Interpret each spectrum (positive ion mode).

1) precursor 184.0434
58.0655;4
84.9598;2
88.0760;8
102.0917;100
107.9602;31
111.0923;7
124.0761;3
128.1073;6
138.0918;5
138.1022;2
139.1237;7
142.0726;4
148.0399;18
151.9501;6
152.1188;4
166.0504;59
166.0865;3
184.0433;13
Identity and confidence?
No annotation. Retention time: 519 s.

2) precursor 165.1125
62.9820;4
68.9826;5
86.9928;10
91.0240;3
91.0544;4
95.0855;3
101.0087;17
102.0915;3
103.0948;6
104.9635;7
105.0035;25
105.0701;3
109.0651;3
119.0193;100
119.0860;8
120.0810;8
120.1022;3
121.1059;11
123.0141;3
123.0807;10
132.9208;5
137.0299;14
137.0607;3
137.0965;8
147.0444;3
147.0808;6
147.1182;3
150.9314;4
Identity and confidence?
Best ion formula, uncertain: C7H17O4+. This spectrum alone may not be enough to confirm it. Some main peaks are unassigned, so the spectrum may be mixed. Retention time: 493 s.

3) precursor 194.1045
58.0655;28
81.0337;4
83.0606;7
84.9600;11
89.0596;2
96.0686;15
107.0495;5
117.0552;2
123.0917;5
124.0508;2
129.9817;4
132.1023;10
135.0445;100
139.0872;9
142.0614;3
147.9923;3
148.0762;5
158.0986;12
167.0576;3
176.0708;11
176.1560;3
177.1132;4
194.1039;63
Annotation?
Best ion formula, uncertain: C8H12N5O+. This scan alone may not settle the call. Retention time: 505 s.

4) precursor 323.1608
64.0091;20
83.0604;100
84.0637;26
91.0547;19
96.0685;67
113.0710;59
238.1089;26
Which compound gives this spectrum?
Ranked ion formulas (unconfirmed): C16H23N2O5+, score 0.77. If right, neutral C16H22N2O5, [M+H]+. If C16H23N2O5+: fragments: 238.1089 C12H16NO4+, 113.0710 C5H9N2O+, 91.0547 C7H7+, 83.0604 C4H7N2+. Retention time: 496 s.

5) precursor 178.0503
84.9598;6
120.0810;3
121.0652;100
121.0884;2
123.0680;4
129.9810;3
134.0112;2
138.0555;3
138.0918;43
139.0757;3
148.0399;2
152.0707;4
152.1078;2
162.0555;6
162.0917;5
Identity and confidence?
No confident match or formula. Retention time: 498 s.

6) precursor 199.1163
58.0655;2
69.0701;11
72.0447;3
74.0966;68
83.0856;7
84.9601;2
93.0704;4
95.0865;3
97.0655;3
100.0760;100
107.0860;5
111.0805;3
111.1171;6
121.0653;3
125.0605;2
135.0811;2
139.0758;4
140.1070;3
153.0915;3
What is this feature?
Fragments with one fitting formula: 111.1171 C8H15+, 107.0860 C8H11+, 100.0760 C5H10NO+, 83.0856 C6H11+, 74.0966 C4H12N+, 69.0701 C5H9+. Retention time: 491 s.

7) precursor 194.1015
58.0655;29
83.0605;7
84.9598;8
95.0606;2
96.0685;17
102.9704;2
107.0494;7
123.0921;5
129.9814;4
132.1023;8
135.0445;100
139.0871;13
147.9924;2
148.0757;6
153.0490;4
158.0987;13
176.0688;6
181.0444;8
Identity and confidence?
Fragments with one fitting formula: 132.1023 C6H14NO2+, 83.0605 C4H7N2+, 58.0655 C3H8N+. Retention time: 514 s.

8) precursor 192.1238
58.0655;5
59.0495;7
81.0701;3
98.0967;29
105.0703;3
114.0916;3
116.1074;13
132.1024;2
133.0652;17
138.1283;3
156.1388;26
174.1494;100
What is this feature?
Fragments with one fitting formula: 116.1074 C6H14NO+, 98.0967 C6H12N+, 59.0495 C3H7O+. Retention time: 506 s.

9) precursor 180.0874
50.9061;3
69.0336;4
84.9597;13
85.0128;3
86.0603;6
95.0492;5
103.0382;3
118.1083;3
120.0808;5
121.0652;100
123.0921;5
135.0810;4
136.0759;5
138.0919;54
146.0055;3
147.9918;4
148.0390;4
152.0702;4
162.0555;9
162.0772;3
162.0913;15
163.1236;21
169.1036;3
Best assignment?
Fragments with one fitting formula: 86.0603 C4H8NO+. Retention time: 507 s.

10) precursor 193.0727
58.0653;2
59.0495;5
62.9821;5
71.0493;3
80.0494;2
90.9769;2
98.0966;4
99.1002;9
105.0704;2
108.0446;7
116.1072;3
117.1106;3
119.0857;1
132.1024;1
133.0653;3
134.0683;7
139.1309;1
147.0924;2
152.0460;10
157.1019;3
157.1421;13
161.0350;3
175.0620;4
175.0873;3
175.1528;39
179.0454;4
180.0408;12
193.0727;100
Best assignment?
Best ion formula, uncertain: C8H9N4O2+. Retention time: 506 s.

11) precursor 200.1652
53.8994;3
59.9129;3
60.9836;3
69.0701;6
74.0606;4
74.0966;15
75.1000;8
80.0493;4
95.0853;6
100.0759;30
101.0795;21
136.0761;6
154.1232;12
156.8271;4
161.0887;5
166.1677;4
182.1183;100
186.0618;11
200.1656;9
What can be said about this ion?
Likely formula C11H21NO2 ([M+H]+, ion C11H22NO2+). Some main peaks are unassigned, so the spectrum may be mixed. Retention time: 499 s.

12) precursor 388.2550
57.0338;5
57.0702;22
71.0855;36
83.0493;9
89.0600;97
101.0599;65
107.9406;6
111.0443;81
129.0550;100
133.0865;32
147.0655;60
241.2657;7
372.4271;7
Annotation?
Reads as magnesium adduct ion (MgC18H38NO6+). Estimated probability 0.58. Retention time: 499 s.

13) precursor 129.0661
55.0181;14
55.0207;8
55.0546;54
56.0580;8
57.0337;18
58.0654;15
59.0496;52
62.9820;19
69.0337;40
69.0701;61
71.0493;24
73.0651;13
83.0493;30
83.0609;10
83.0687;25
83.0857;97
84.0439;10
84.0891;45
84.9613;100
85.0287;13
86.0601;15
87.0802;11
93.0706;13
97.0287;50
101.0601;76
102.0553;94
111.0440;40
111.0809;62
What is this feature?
The ion is C5H9N2O2+. Retention time: 491 s.

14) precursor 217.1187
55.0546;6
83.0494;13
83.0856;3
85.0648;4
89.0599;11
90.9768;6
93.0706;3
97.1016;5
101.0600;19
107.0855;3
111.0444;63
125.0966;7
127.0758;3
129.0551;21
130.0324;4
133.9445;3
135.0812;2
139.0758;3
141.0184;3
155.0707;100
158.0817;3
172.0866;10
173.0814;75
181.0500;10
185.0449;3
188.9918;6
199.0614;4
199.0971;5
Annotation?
Best ion formula, uncertain: C9H17N2O4+. This scan alone may not settle the call. Estimated probability 0.81. Retention time: 519 s.
Fragment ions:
- 55.0546 C4H7+ (C5H10N2O4 lost)
- 83.0494 C5H7O+ (C4H10N2O3 lost)
- 89.0599 C4H9O2+ (C5H8N2O2 lost)
- 97.1016 C7H13+ (C2H4N2O4 lost)
- 101.0600 C5H9O2+ (C4H8N2O2 lost)
- 111.0444 C6H7O2+ (C3H10N2O2 lost)
- 125.0966 C8H13O+ (CH4N2O3 lost)
- 129.0551 C6H9O3+ (C3H8N2O lost)
- 155.0707 C8H11O3+ (CH6N2O lost)
- 173.0814 C8H13O4+ (CH4N2 lost)

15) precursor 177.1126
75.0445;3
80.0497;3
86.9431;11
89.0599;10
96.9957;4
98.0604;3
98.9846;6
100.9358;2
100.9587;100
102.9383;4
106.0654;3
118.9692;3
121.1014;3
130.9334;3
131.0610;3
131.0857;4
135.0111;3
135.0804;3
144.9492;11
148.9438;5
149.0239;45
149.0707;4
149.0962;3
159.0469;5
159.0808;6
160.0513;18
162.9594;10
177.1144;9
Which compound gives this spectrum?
Best ion formula, uncertain: C8H17O4+. This spectrum alone may not be enough to confirm it. Some main peaks are unassigned, so the spectrum may be mixed. Retention time: 508 s.

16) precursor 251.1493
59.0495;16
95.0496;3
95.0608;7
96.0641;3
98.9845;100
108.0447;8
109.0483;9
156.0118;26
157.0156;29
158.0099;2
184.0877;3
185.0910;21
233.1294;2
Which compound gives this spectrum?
The ion is C11H23O6+. This scan alone may not settle the call. Some main peaks are unassigned, so the spectrum may be mixed. Retention time: 500 s.

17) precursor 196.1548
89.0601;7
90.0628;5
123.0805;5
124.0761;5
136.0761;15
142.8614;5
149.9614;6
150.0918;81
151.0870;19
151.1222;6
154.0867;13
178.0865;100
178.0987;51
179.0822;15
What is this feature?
Unassigned. Retention time: 502 s.

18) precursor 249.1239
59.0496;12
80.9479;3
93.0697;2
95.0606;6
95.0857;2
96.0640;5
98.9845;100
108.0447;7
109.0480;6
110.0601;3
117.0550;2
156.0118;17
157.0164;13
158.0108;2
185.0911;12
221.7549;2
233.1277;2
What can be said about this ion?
Fragments with one fitting formula: 108.0447 C6H6NO+, 95.0606 C5H7N2+, 59.0496 C3H7O+. Retention time: 495 s.

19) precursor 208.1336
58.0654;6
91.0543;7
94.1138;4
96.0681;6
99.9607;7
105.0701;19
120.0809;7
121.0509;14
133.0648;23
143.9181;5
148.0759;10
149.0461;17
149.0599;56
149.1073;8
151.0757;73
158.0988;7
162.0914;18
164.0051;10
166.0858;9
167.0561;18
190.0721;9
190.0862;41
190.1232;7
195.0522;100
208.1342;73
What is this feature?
The ion is C12H18NO2+. Retention time: 507 s.

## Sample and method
MS platform: Q Exactive
Preparation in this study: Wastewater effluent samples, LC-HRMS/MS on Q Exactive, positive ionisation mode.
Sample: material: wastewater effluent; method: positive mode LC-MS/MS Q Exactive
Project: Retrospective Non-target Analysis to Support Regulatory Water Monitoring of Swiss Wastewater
